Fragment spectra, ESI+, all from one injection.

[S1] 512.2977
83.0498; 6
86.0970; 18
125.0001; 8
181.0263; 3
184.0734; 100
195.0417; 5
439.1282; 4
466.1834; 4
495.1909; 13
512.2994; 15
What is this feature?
Fragment formulas: 195.0417 C6H12O5P+, 184.0734 C5H15NO4P+, 125.0001 C2H6O4P+, 86.0970 C5H12N+, 83.0498 C5H7O+. Tentatively the lipid LPC 15:1;O2 or its isomer PC O-15:1;O2 (C23H46NO9P, [M+H]+). Retention 56 s.

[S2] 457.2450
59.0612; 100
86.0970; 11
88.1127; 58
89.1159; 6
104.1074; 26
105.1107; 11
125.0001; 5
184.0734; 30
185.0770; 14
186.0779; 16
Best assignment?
By mass alone: 104.1074 C5H14NO+, 88.1127 C5H14N+, 86.0970 C5H12N+, 59.0612 C2H7N2+. Commonly read as 104.1074 (choline), though other structures fit. Ranked ion formulas (unconfirmed): C22H38N2O6P+ 0.19. Retention 60 s.

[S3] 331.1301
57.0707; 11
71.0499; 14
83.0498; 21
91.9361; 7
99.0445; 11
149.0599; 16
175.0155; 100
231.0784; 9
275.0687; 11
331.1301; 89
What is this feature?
Losses from the precursor: C4H8 to 275.0687. Ranked ion formulas (unconfirmed): C15H24O6P+ 0.56; C20H20NaO3+ 0.15; C14H23N2O5S+ 0.10. Top candidate: [M+H]+ of C15H23O6P. Under C15H24O6P+: fragments: 175.0155 C6H8O4P+, 149.0599 C9H9O2+, 83.0498 C5H7O+. Retention 54 s.

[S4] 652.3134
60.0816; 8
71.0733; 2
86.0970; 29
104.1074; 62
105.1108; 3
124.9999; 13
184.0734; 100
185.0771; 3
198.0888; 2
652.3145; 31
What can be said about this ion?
By mass alone: 104.1074 C5H14NO+, 86.0970 C5H12N+, 60.0816 C3H10N+. Commonly read as 104.1074 (choline), though other structures fit. Retention 56 s.

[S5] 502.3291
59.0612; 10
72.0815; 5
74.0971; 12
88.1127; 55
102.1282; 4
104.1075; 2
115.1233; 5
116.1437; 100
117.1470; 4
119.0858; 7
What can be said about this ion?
By mass alone: 119.0858 C9H11+, 116.1437 C7H18N+, 88.1127 C5H14N+, 74.0971 C4H12N+, 59.0612 C2H7N2+. Retention 60 s.

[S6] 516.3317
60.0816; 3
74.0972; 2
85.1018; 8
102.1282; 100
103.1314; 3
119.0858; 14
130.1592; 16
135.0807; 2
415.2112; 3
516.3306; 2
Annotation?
Ranked ion formulas (unconfirmed): C30H46NO6+ 0.59. Under C30H46NO6+: fragment formulas: 130.1592 C8H20N+, 119.0858 C9H11+, 102.1282 C6H16N+. Retention 52 s.

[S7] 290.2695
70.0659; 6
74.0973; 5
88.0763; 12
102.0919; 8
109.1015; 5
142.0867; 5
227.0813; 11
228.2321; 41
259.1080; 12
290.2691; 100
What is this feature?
Peaks explained: 228.2321 C14H30NO+, 88.0763 C4H10NO+. [M+H]+ of C16H35NO3; a weak lead is 2-[decyl-[2-(2-hydroxyethoxy)ethyl]amino]ethanol, CCCCCCCCCCN(CCO)CCOCCO or something close to it. Retention 51 s.
Structure candidates for C16H35NO3 [M+H]+, most likely first: 2-[decyl-[2-(2-hydroxyethoxy)ethyl]amino]ethanol, CCCCCCCCCCN(CCO)CCOCCO (69%) | none of these (31%)

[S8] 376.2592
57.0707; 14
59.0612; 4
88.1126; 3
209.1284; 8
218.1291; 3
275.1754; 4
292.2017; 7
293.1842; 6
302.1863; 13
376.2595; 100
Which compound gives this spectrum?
Fragment formulas: 302.1863 C17H24N3O2+, 209.1284 C11H17N2O2+, 57.0707 C4H9+. Likely CC(C)(C)C(=O)Nc1cc(NC(=O)C(C)(C)C)cc(NC(=O)C(C)(C)C)c1 (C21H33N3O3, [M+H]+). Class: Benzene and substituted derivatives. Retention 51 s.
Structure candidates for C21H33N3O3 [M+H]+, most likely first: CC(C)(C)C(=O)Nc1cc(NC(=O)C(C)(C)C)cc(NC(=O)C(C)(C)C)c1 (73%) | none of these (27%)

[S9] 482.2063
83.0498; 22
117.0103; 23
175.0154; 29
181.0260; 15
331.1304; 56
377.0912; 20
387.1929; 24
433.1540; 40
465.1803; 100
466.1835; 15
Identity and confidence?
Losses from the precursor: NH3 to 465.1803. Fragment formulas: 465.1803 C20H35O8P2+, 433.1540 C19H31O7P2+, 175.0154 C6H8O4P+. Ion formula probably C20H38NO8P2+. Retention 53 s.

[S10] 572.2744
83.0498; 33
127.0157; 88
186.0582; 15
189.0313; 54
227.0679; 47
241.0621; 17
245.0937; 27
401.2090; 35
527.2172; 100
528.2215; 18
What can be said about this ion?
Losses from the precursor: C2H7N to 527.2172. Retention 54 s.

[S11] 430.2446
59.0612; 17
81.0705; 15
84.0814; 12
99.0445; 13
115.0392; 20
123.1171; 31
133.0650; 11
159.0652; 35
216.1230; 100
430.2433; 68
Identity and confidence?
Fragment formulas: 216.1230 C10H18NO4+, 159.0652 C7H11O4+, 123.1171 C9H15+, 115.0392 C5H7O3+. Likely COC(=O)CCC(=O)OCCN1C(C)(C)CC(OC(=O)CCC(=O)OC)CC1(C)C (C21H35NO8, [M+H]+). Class: Carboxylic acids and derivatives. Retention 50 s.
Structure candidates for C21H35NO8 [M+H]+, most likely first: COC(=O)CCC(=O)OCCN1C(C)(C)CC(OC(=O)CCC(=O)OC)CC1(C)C (76%) | none of these (24%)

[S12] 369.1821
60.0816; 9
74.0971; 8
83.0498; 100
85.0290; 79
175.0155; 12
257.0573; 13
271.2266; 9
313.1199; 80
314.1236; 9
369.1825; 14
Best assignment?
Losses from the precursor: C4H8 to 313.1199. By mass alone: 85.0290 C4H5O2+, 74.0971 C4H12N+, 60.0816 C3H10N+. Commonly read as 85.0290 (the acylcarnitine marker), though other structures fit. Ranked ion formulas (unconfirmed): C21H25N2O4+ 0.11. Retention 57 s.

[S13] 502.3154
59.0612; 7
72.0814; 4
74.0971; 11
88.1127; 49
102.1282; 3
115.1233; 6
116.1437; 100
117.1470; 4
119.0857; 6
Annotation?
Ion formula probably C29H44NO6+. This scan alone may not settle the call. Retention 59 s.

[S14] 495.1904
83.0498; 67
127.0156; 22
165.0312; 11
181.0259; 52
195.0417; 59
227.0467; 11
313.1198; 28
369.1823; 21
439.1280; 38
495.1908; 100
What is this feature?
Losses from the precursor: C4H8 to 439.1280. Ranked ion formulas (unconfirmed): C21H37O9P2+ 0.28. Retention 53 s.

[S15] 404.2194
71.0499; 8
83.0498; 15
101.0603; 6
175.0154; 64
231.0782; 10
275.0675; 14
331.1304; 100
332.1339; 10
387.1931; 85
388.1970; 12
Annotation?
Likely metal adduct ion. Retention 54 s.

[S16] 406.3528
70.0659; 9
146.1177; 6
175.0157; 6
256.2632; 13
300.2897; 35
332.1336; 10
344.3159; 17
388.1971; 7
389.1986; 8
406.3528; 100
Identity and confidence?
Fragments: 344.3159 C20H42NO3+, 300.2897 C18H38NO2+. Ion formula probably C22H48NO5+. Retention 53 s.
Structure candidates for C22H47NO5 [M+H]+, most likely first: CCCCCCCCCCCCN(CCOCCO)CCOCCOCCO (17%) | CCCCCCCCCCCCN(CCO)CCOCCOCCOCCO (12%) | 2-amino-12,16-dimethylicosane-3,5,10,14,15-pentol, CCCCC(C)C(O)C(O)CC(C)CC(O)CCCCC(O)CC(O)C(C)N (4%) | 2-[bis[2-(2-hexoxyethoxy)ethyl]amino]ethanol, CCCCCCOCCOCCN(CCO)CCOCCOCCCCCC (4%) | none of these (63%)

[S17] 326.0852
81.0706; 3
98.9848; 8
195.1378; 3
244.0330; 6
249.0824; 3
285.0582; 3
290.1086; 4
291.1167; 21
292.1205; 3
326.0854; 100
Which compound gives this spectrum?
Losses from the precursor: HCl to 290.1086. Assigned ions: 290.1086 C18H13FN3+, 244.0330 C14H8ClFN+. Likely Midazolam, Cc1ncc2n1-c1ccc(Cl)cc1C(c1ccccc1F)=NC2 (C18H13ClFN3, [M+H]+). Class: Benzodiazepines. Retention 53 s.
Structure candidates for C18H13ClFN3 [M+H]+, most likely first: Midazolam, Cc1ncc2n1-c1ccc(Cl)cc1C(c1ccccc1F)=NC2 (88%) | none of these (12%)

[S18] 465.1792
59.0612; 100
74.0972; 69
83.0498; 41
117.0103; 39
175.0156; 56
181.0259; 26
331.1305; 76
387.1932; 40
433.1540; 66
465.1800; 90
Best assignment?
Losses from the precursor: CH4O to 433.1540. Ion formula probably C20H35O8P2+. Another ion of the same compound would help confirm this. Retention 61 s.

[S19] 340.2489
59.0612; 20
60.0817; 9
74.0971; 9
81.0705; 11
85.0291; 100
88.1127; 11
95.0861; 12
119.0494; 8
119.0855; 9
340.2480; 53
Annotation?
Fragment formulas: 95.0861 C7H11+, 85.0291 C4H5O2+. Tentatively the lipid CAR 12:2 (C19H33NO4, [M+H]+). Retention 51 s.

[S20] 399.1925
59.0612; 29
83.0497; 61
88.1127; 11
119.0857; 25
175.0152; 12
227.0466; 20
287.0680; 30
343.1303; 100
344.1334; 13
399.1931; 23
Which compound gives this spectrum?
Losses from the precursor: C4H8 to 343.1303. By mass alone: 119.0857 C9H11+, 88.1127 C5H14N+, 59.0612 C2H7N2+. Ranked ion formulas (unconfirmed): C22H27N2O5+ 0.16. Retention 60 s.

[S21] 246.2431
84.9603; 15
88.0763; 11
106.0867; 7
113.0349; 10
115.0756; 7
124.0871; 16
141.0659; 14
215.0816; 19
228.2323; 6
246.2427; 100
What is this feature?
Ion formula C14H32NO2+; adduct and structure open. This scan alone may not settle the call. Retention 51 s.

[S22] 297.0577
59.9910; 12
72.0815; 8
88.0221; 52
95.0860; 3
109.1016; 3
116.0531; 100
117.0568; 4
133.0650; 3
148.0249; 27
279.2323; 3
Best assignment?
Ion formula probably C9H17N2O5S2+. This scan alone may not settle the call. Retention 58 s.

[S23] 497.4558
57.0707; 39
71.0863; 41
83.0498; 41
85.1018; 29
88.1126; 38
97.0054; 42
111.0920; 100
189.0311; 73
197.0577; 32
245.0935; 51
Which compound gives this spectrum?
Ion formula C31H61O4+; adduct and structure open. This scan alone may not settle the call. Much of the strong signal is not assigned to this ion. Retention 57 s.

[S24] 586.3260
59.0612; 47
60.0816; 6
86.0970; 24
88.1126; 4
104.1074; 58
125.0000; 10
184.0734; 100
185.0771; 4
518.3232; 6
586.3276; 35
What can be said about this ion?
By mass alone: 104.1074 C5H14NO+, 86.0970 C5H12N+, 60.0816 C3H10N+, 59.0612 C2H7N2+. Commonly read as 104.1074 (choline), though other structures fit. Retention 58 s.

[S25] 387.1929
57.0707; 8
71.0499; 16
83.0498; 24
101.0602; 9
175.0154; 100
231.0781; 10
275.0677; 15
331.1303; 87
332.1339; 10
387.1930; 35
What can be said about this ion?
Losses from the precursor: C4H8 to 331.1303. Assigned ions: 331.1303 C17H19N2O5+, 275.0677 C13H11N2O5+, 231.0781 C12H11N2O3+, 101.0602 C5H9O2+, 83.0498 C5H7O+, 71.0499 C4H7O+. Ion formula probably C21H27N2O5+. Retention 52 s.

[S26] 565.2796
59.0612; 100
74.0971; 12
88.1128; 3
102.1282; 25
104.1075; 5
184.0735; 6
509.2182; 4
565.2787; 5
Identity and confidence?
By mass alone: 104.1075 C5H14NO+, 102.1282 C6H16N+, 74.0971 C4H12N+, 59.0612 C2H7N2+. Retention 62 s.

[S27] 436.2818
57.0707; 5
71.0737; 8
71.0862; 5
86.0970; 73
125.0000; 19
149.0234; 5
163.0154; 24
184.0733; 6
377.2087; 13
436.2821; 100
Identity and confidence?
Losses from the precursor: C3H9N to 377.2087. Tentatively the lipid LPC 13:0 (C21H44NO7P, [M+H-H2O]+). Another ion of the same compound would help confirm this. Retention 55 s.

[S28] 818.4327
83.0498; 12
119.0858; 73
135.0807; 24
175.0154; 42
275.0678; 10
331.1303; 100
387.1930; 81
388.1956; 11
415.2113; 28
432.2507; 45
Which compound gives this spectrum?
By mass alone: 119.0858 C9H11+. Retention 55 s.

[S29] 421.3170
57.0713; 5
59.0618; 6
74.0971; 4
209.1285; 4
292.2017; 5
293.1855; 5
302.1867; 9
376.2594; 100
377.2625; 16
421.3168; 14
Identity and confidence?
Losses from the precursor: C2H7N to 376.2594. By mass alone: 59.0618 C2H7N2+. Ranked ion formulas (unconfirmed): C23H41N4O3+ 0.42. Retention 55 s.

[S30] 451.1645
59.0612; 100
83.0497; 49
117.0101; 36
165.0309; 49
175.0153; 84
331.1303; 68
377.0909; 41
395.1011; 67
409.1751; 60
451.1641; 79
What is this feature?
By mass alone: 59.0612 C2H7N2+. Ranked ion formulas (unconfirmed): C21H28N2O7P+ 0.12. Retention 59 s.

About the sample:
Run type: pooled QC
Study: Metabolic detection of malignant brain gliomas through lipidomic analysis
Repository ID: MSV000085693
